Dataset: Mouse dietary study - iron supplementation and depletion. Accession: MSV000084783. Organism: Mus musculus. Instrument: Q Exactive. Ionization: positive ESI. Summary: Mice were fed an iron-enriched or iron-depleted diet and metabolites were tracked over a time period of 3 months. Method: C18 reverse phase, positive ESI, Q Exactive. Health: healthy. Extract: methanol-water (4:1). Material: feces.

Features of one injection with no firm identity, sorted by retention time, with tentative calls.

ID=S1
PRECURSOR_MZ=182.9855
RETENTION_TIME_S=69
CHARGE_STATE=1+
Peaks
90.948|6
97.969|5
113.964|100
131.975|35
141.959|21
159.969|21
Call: Likely inorganic or metal-containing ion.

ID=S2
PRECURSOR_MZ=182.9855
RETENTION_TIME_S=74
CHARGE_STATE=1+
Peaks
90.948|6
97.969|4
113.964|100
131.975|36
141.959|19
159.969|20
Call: Likely inorganic or metal-containing ion.

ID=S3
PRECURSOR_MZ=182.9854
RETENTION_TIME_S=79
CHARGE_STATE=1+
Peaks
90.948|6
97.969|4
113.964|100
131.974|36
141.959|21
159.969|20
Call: Likely inorganic or metal-containing ion.

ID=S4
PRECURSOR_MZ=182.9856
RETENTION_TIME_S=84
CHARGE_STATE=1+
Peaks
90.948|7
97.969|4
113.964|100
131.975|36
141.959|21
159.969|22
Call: Likely inorganic or metal-containing ion.

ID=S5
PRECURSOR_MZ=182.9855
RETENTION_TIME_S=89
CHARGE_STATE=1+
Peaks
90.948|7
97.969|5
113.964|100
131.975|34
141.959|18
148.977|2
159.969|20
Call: Likely inorganic or metal-containing ion.

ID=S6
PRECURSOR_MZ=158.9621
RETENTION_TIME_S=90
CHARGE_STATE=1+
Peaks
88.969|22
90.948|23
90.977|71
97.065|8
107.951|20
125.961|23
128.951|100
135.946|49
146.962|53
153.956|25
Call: Likely inorganic or metal-containing ion.

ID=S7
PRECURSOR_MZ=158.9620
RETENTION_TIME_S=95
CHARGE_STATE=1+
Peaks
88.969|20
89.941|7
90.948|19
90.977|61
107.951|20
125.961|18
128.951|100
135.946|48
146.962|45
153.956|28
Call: Likely inorganic or metal-containing ion.

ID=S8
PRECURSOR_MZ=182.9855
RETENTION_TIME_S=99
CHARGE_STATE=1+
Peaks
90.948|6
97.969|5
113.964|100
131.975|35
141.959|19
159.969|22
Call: Likely inorganic or metal-containing ion.

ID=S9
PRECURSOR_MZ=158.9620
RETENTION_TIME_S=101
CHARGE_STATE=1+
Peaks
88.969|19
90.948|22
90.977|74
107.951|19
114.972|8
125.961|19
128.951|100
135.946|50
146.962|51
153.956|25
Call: Likely inorganic or metal-containing ion.

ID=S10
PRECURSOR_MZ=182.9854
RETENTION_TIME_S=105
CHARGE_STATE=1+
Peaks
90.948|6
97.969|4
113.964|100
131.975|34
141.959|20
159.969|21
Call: Likely inorganic or metal-containing ion.

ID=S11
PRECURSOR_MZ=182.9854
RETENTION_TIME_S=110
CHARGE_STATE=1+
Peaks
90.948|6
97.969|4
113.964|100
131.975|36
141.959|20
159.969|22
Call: Likely inorganic or metal-containing ion.

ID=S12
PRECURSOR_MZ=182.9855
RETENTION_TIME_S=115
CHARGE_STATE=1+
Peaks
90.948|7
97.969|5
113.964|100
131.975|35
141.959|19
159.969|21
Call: Likely inorganic or metal-containing ion.

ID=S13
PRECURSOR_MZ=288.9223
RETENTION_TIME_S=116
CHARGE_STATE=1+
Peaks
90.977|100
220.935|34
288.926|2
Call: Likely inorganic or metal-containing ion.

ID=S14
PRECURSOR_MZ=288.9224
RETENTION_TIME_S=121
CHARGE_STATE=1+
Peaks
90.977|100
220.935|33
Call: Likely inorganic or metal-containing ion. This scan alone may not settle the call.

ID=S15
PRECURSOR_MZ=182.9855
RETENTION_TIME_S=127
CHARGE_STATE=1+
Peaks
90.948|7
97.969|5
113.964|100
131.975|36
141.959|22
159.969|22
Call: Likely inorganic or metal-containing ion.

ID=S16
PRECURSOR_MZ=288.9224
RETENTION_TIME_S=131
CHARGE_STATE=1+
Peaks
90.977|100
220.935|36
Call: Likely inorganic or metal-containing ion. This scan alone may not settle the call.

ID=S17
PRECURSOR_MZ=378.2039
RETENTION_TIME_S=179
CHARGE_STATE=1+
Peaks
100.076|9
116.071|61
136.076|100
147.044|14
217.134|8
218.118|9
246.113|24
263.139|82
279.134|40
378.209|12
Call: [M+H]+ of C19H27N3O5; a weak lead is Val-Tyr-Pro, CC(C)C(N)C(=O)NC(Cc1ccc(O)cc1)C(=O)N1CCCC1C(=O)O or something close to it. Class: Carboxylic acids and derivatives.
Possible structures for C19H27N3O5 [M+H]+ (probability): Val-Tyr-Pro, CC(C)C(N)C(=O)NC(Cc1ccc(O)cc1)C(=O)N1CCCC1C(=O)O (13%); NCCCCC(=O)NC(Cc1ccc(O)cc1)C(=O)N1CCCC1C(=O)O (in silico) (11%); Tyr-Val-Pro, CC(C)C(NC(=O)C(N)Cc1ccc(O)cc1)C(=O)N1CCCC1C(=O)O (7%); none of these (69%)
Fragment ions: 100.076 C5H10NO+; 116.071 C5H10NO2+; 136.076 C8H10NO+; 147.044 C9H7O2+; 217.134 C13H17N2O+; 218.118 C13H16NO2+; 246.113 C14H16NO3+; 263.139 C14H19N2O3+; 279.134 C14H19N2O4+ loss of C5H9NO

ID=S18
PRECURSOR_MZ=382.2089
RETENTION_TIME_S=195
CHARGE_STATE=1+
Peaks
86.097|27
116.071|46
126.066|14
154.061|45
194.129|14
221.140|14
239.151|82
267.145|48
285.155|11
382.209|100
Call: Ranked ion formulas (unconfirmed): C17H28N5O5+ (score 0.24, explains 83%). By mass alone: 154.061 C6H8N3O2+, 126.066 C5H8N3O+, 116.071 C5H10NO2+, 86.097 C5H12N+. Often a marker: 86.097 (leucine or isoleucine immonium); isomers are possible.

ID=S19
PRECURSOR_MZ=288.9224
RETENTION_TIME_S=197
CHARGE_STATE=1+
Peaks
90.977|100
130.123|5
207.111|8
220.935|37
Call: Likely inorganic or metal-containing ion. This scan alone may not settle the call.

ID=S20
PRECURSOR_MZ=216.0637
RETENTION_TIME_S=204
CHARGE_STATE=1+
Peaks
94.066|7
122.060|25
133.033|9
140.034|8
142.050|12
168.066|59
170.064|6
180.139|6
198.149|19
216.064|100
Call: By mass alone: 142.050 C6H8NO3+, 140.034 C6H6NO3+, 94.066 C6H8N+.

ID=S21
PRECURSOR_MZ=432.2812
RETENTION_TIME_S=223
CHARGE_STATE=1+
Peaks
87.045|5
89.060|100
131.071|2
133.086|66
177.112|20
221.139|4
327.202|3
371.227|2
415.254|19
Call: Likely Nonaethylene glycol, OCCOCCOCCOCCOCCOCCOCCOCCOCCO (C18H38O10, [M+NH4]+). Class: Organooxygen compounds.
Possible structures for C18H38O10 [M+NH4]+ (probability): Nonaethylene glycol, OCCOCCOCCOCCOCCOCCOCCOCCOCCO (88%); none of these (12%)
Fragment ions: 87.045 C4H7O2+; 89.060 C4H9O2+ from *CCOCCO; 133.086 C6H13O3+ from *CCOCCOCCO; 177.112 C8H17O4+ from *CCOCCOCCOCCO; 415.254 C18H39O10+ loss of NH3

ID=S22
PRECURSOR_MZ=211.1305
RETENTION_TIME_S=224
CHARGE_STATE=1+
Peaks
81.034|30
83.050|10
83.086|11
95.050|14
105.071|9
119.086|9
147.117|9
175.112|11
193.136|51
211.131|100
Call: By mass alone: 83.086 C6H11+.

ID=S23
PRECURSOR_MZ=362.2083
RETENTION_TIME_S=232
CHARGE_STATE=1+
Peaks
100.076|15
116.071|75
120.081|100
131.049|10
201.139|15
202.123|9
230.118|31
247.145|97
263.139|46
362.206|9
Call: [M+H]+ of C19H27N3O4; a weak lead is Val-Phe-Pro, CC(C)C(N)C(=O)NC(Cc1ccccc1)C(=O)N1CCCC1C(=O)O or something close to it. Class: Carboxylic acids and derivatives.
Fragment ions: 100.076 C5H10NO+; 116.071 C5H10NO2+; 120.081 C8H10N+; 131.049 C9H7O+; 201.139 C13H17N2+; 202.123 C13H16NO+; 230.118 C14H16NO2+; 247.145 C14H19N2O2+; 263.139 C14H19N2O3+ loss of C5H9NO; 362.206 C19H28N3O4+ precursor

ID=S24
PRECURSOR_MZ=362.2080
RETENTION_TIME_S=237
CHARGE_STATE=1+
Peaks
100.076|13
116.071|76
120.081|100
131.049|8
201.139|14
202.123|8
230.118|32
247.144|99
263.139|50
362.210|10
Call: [M+H]+ of C19H27N3O4; a weak lead is Val-Phe-Pro, CC(C)C(N)C(=O)NC(Cc1ccccc1)C(=O)N1CCCC1C(=O)O or something close to it. Class: Carboxylic acids and derivatives.
Fragment ions: 100.076 C5H10NO+; 116.071 C5H10NO2+; 120.081 C8H10N+; 131.049 C9H7O+; 201.139 C13H17N2+; 202.123 C13H16NO+; 230.118 C14H16NO2+; 247.144 C14H19N2O2+; 263.139 C14H19N2O3+ loss of C5H9NO; 362.210 C19H28N3O4+ precursor

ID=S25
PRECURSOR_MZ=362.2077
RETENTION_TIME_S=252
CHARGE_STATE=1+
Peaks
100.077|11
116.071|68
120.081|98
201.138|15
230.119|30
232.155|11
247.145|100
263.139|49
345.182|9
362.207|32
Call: [M+H]+ of C19H27N3O4; a weak lead is Val-Phe-Pro, CC(C)C(N)C(=O)NC(Cc1ccccc1)C(=O)N1CCCC1C(=O)O or something close to it. Class: Carboxylic acids and derivatives.
Fragment ions: 100.077 C5H10NO+; 116.071 C5H10NO2+; 120.081 C8H10N+; 230.119 C14H16NO2+; 232.155 C11H22NO4+; 247.145 C14H19N2O2+; 263.139 C14H19N2O3+ loss of C5H9NO; 345.182 C19H25N2O4+ loss of NH3; 362.207 C19H28N3O4+ precursor

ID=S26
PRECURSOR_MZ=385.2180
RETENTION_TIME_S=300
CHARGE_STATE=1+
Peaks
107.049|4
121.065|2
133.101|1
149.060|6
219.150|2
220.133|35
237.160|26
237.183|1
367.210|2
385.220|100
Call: Tentative composition C18H34NaO7+. This ion alone may not settle the call.

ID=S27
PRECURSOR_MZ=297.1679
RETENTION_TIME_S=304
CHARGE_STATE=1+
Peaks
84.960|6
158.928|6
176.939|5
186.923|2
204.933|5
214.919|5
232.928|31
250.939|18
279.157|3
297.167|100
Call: Likely inorganic or metal-containing ion.

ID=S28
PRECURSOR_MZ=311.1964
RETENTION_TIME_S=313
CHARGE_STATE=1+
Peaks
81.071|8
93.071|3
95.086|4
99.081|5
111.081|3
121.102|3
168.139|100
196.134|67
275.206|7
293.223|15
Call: Likely formula C16H26N2O4 ([M+H]+, ion C16H27N2O4+).
Fragment ions: 81.071 C6H9+; 99.081 C6H11O+; 168.139 C10H18NO+; 196.134 C11H18NO2+

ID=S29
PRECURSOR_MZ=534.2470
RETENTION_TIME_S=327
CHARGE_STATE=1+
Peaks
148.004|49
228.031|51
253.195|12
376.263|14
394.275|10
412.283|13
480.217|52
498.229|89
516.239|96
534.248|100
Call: Ranked ion formulas (unconfirmed): C29H37NNaO7+ (score 0.64, explains 80%); C26H41KNO8+ (score 0.32, explains 82%). If right, neutral C29H37NO7, [M+Na]+. If C29H37NNaO7+: assigned ions: 516.239 C29H35NNaO6+, 394.275 C26H36NO2+, 253.195 C19H25+. Neutral losses: H2O to 516.239, 2 H2O to 498.229, 3 H2O to 480.217.

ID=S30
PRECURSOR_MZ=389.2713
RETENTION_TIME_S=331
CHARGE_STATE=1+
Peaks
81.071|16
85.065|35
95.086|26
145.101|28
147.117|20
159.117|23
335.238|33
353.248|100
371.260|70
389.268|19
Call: Likely CC(CCC(=O)O)C1CCC2C3C(O)C(O)C4CC(O)CCC4(C)C3CC(O)C12C or a close isomer (C24H40O6, [M+H-2H2O]+). Class: Steroids and steroid derivatives.
Possible structures (probability): 3beta,7alpha,12alpha-Trihydroxychol-5-en-24-oic Acid, CC(CCC(=O)O)C1CCC2C3C(O)C=C4CC(O)CCC4(C)C3CC(O)C12C as [M+H-H2O]+ (11%); CC(CCC(=O)O)C1CCC2C3C(O)C(O)C4CC(O)CCC4(C)C3CC(O)C12C as [M+H-2H2O]+ (5%); CC(CCC(=O)O)C1CCC2C3C(=O)C(O)C4CC(O)CCC4(C)C3CCC12C as [M+H-H2O]+ (4%); none of these (80%)
Fragment ions: 81.071 C6H9+; 85.065 C5H9O+; 95.086 C7H11+; 145.101 C11H13+; 147.117 C11H15+; 159.117 C12H15+; 335.238 C24H31O+ loss of 3 H2O; 353.248 C24H33O2+ loss of 2 H2O; 371.260 C24H35O3+ loss of H2O; 389.268 C24H37O4+ precursor

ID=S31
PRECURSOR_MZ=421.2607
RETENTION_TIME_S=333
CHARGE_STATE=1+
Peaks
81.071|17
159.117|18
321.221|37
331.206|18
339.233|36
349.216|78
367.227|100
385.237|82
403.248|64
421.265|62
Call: By mass alone: 159.117 C12H15+, 81.071 C6H9+.

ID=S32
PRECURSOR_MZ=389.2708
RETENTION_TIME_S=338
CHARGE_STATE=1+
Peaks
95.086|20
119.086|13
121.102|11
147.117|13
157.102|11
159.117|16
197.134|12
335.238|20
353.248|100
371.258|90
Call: Likely CC(CCC(=O)O)C1CCC2C3C(O)C(O)C4CC(O)CCC4(C)C3CC(O)C12C or a close isomer (C24H40O6, [M+H-2H2O]+). Class: Steroids and steroid derivatives.
Possible structures (probability): 3beta,7alpha,12alpha-Trihydroxychol-5-en-24-oic Acid, CC(CCC(=O)O)C1CCC2C3C(O)C=C4CC(O)CCC4(C)C3CC(O)C12C as [M+H-H2O]+ (11%); CC(CCC(=O)O)C1CCC2C3C(O)C(O)C4CC(O)CCC4(C)C3CC(O)C12C as [M+H-2H2O]+ (5%); CC(CCC(=O)O)C1CCC2C3C(=O)C(O)C4CC(O)CCC4(C)C3CCC12C as [M+H-H2O]+ (4%); none of these (80%)
Fragment ions: 95.086 C7H11+; 119.086 C9H11+; 121.102 C9H13+; 147.117 C11H15+; 157.102 C12H13+; 159.117 C12H15+; 197.134 C15H17+; 335.238 C24H31O+ loss of 3 H2O; 353.248 C24H33O2+ loss of 2 H2O; 371.258 C24H35O3+ loss of H2O

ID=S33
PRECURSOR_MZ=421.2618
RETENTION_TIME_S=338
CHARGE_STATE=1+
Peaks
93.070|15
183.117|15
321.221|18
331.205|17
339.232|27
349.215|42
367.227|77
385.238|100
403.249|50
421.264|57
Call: By mass alone: 93.070 C7H9+.

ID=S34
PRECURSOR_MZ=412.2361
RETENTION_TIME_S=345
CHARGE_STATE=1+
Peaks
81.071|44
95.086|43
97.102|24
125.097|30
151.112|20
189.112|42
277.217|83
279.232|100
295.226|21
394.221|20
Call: Tentative composition C18H38NO7S+.
Fragment ions: 81.071 C6H9+; 95.086 C7H11+; 97.102 C7H13+; 125.097 C8H13O+; 151.112 C10H15O+; 189.112 C9H17O4+
